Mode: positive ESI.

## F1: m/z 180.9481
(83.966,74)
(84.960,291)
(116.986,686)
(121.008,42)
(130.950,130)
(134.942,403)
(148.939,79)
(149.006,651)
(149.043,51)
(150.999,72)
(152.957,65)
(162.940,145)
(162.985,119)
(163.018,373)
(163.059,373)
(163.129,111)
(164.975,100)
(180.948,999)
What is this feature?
Likely calcium adduct ion: CaC2H5O5S+. (p = 0.68). RT = 10.1 min

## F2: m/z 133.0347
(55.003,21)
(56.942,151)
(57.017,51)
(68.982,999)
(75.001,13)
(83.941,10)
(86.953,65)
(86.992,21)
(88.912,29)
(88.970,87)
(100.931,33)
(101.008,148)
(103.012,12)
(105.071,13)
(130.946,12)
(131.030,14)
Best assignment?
Likely magnesium adduct ion: MgC3H9O4+. (p = 0.74). RT = 10.1 min

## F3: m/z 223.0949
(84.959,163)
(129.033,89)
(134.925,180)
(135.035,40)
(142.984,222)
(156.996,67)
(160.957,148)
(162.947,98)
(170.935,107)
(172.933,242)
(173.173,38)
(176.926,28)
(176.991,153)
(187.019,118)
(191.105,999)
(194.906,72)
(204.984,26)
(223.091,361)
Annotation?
C10H16NaO4+; most likely C10H16O4 as [M+Na]+. No structure assigned. RT = 10.1 min

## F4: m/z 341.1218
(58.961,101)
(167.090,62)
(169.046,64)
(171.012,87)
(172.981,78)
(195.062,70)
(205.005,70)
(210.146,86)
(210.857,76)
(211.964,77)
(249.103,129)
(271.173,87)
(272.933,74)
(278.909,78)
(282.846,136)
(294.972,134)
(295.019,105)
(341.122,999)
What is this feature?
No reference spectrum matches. Formula: undetermined. Precursor loses C6H10O4 to 195.062. RT = 10.2 min

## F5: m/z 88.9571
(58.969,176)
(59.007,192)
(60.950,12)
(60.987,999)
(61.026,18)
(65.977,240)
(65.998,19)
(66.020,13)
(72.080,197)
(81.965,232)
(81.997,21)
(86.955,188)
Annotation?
Likely inorganic or metal-containing ion. (p = 0.65). RT = 10.2 min

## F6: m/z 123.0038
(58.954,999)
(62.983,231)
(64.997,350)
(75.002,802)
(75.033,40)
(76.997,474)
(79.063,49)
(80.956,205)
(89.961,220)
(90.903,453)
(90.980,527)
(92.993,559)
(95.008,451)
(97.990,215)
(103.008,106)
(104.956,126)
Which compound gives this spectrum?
Likely inorganic or metal-containing ion. A better scan would help confirm this. (p = 0.78). RT = 10.2 min

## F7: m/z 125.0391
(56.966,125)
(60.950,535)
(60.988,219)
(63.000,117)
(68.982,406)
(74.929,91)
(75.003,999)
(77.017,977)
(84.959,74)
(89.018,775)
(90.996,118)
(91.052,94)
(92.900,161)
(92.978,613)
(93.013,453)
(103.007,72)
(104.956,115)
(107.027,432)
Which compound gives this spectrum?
Likely aluminium adduct ion: AlC2H10O4+. (p = 0.68). RT = 10.2 min

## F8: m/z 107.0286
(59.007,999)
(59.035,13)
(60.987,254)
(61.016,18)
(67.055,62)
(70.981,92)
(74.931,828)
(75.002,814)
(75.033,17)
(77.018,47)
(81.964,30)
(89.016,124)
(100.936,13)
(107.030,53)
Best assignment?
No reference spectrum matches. Formula: undetermined. Precursor loses CH4O to 75.002, C2H6O to 60.987. RT = 10.3 min

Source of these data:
Organism: Mus musculus
Acquired on: 6545 Q-TOF LC/MS
Extract: chloroform-methanol-water (1:3:1)
Material: bronchoalveolar lavage fluid
Health: healthy
Treatment: no ARDS, untreated
Latitude and longitude as deposited: 40.00 N, 83.02 W
Project: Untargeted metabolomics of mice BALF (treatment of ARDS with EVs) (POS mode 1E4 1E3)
